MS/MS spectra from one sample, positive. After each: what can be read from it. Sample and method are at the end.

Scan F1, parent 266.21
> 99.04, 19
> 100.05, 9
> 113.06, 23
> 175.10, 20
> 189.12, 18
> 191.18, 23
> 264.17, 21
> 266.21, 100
Tentative composition C14H29NNaO2+. This ion alone may not settle the call. Retention time: 332 s.

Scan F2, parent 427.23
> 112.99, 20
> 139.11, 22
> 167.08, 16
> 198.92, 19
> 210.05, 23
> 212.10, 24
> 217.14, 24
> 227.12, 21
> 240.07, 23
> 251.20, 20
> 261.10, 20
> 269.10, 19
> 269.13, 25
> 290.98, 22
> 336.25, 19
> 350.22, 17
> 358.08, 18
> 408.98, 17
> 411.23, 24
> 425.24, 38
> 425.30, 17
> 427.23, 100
Tentative composition C21H34F2NaO5+. This ion alone may not settle the call. Retention time: 257 s.

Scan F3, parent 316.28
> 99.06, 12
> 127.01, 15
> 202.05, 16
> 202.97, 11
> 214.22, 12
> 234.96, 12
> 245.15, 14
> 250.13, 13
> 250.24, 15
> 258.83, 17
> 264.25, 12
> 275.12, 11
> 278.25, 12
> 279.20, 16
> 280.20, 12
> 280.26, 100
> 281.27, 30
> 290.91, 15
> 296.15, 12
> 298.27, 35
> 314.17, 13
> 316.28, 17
Tentative composition C18H38NO3+. Retention time: 296 s.

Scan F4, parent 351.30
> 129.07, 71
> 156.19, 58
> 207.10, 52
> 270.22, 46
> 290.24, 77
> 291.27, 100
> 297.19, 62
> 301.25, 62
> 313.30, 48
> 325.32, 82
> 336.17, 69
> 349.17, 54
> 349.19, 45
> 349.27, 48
Tentative composition C19H40N2NaO2+. This ion alone may not settle the call. Retention time: 328 s.

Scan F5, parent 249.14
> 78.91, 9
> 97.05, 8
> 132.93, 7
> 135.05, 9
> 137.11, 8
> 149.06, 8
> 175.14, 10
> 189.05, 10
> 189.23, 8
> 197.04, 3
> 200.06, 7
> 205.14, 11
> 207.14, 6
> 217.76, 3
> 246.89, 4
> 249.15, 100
Tentative composition C13H22NaO3+. This ion alone may not settle the call. Retention time: 322 s.

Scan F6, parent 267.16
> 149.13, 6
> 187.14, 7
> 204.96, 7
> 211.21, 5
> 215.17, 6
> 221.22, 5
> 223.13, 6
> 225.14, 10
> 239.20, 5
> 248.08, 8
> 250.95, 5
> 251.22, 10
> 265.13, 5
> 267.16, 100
Tentative composition C13H24NaO4+. This ion alone may not settle the call. Retention time: 350 s.

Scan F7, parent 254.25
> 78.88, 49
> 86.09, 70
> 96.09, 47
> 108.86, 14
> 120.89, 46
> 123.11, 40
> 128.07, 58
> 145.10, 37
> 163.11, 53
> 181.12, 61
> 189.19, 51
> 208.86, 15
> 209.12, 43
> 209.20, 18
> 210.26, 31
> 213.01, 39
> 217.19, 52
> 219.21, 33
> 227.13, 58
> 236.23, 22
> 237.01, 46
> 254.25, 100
Tentative composition C16H32NO+. A better scan would help confirm this. Retention time: 307 s.

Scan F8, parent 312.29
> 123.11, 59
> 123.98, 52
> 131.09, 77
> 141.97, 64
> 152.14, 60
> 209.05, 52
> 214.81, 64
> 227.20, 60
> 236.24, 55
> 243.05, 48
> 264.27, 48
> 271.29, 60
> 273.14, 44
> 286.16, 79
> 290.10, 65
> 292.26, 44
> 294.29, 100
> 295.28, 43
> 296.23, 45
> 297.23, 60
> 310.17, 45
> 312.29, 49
Tentative composition C19H38NO2+. A better scan would help confirm this. Retention time: 317 s.

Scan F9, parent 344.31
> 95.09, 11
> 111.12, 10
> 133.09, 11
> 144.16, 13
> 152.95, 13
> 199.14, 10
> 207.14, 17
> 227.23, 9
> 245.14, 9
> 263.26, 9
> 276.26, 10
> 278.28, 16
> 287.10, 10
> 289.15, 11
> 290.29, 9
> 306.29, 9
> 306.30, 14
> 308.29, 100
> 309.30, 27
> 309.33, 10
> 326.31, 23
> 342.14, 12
Tentative composition C20H42NO3+. Retention time: 333 s.

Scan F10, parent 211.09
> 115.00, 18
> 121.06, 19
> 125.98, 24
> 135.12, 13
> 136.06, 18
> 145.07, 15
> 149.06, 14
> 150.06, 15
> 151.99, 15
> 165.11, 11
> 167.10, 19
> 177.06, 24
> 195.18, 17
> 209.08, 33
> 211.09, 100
The ion is C9H16NaO4+. This ion alone may not settle the call. Retention time: 197 s.

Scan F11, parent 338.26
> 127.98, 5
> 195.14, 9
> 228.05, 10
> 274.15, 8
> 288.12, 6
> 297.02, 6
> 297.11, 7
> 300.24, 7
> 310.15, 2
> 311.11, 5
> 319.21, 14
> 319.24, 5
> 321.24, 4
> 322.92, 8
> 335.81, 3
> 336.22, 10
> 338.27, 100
Tentative composition C18H37NNaO3+. This ion alone may not settle the call. Retention time: 301 s.

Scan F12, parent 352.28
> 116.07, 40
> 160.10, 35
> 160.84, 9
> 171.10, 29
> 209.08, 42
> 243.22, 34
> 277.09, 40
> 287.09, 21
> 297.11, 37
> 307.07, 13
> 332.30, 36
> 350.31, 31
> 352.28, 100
Tentative composition C19H39NNaO3+. This ion alone may not settle the call. Retention time: 316 s.

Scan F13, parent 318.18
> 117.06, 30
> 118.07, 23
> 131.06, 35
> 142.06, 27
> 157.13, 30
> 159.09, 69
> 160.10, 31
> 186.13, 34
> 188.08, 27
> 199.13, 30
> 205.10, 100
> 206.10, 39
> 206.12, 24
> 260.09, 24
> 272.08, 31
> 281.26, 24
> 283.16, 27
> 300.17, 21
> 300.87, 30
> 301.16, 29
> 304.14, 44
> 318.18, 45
Tentative composition C17H24N3O3+. Retention time: 170 s.
Possible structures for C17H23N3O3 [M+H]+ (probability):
25% H-ile-trp-oh, CCC(C)C(N)C(=O)NC(Cc1c[nH]c2ccccc12)C(=O)O
75% not listed

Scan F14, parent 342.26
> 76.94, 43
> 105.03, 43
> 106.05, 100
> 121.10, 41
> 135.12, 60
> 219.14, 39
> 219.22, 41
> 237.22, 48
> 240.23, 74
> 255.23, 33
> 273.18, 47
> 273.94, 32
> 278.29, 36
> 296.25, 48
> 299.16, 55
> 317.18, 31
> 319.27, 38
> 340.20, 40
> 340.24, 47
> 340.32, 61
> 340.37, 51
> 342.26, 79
Tentative composition C19H36NO4+. A better scan would help confirm this. Retention time: 343 s.

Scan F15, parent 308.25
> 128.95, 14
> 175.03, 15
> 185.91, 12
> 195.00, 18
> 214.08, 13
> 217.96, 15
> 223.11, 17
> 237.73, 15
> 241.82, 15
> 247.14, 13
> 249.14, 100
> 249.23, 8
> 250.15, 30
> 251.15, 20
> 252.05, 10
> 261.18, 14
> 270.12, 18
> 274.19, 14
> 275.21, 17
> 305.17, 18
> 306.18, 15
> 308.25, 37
Tentative composition C17H35NNaO2+. This ion alone may not settle the call. Retention time: 322 s.

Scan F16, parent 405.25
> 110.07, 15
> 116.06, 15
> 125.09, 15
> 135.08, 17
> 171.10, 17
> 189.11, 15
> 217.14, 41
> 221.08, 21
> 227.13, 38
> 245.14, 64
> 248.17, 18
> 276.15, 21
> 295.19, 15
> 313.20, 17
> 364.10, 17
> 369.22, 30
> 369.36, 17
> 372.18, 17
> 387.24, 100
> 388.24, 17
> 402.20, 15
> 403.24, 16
Tentative composition C21H35F2O5+. A better scan would help confirm this. Retention time: 258 s.

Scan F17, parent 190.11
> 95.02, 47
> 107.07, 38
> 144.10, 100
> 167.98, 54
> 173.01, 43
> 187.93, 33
Tentative composition C8H16NO4+. Retention time: 144 s.

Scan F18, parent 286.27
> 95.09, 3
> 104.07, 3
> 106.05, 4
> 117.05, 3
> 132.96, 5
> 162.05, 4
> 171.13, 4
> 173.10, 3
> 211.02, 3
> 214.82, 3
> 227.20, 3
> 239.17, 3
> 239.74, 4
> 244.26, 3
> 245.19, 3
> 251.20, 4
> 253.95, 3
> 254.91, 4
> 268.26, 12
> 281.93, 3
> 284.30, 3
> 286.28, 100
Tentative composition C17H36NO2+. A better scan would help confirm this. Retention time: 319 s.

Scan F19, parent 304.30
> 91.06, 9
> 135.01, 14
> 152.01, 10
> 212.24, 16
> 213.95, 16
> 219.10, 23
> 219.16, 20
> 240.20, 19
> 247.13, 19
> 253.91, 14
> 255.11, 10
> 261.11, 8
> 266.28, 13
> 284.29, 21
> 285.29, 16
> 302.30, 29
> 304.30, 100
Tentative composition C21H38N+. A better scan would help confirm this. Retention time: 350 s.

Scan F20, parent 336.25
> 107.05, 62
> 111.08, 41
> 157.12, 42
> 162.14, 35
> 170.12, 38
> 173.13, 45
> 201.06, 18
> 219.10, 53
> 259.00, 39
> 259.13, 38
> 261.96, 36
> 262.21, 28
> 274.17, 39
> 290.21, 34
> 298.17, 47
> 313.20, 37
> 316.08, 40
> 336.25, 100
Tentative composition C18H35NNaO3+. This ion alone may not settle the call. Retention time: 279 s.

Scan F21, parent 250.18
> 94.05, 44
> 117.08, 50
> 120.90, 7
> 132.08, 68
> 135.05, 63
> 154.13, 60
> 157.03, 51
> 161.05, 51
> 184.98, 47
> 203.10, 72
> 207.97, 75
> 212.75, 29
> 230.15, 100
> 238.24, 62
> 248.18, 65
Tentative composition C13H25NNaO2+. This ion alone may not settle the call. Retention time: 275 s.

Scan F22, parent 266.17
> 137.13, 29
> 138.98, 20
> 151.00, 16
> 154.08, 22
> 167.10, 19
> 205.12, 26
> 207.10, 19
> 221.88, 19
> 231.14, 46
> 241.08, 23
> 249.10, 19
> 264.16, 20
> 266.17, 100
Tentative composition C13H25NNaO3+. This ion alone may not settle the call. Retention time: 254 s.

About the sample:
Organism: Homo sapiens
MS platform: maXis
Preparation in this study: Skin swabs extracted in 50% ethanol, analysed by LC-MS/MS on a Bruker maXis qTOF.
Run details: time: day 1; material: facial skin swab
Data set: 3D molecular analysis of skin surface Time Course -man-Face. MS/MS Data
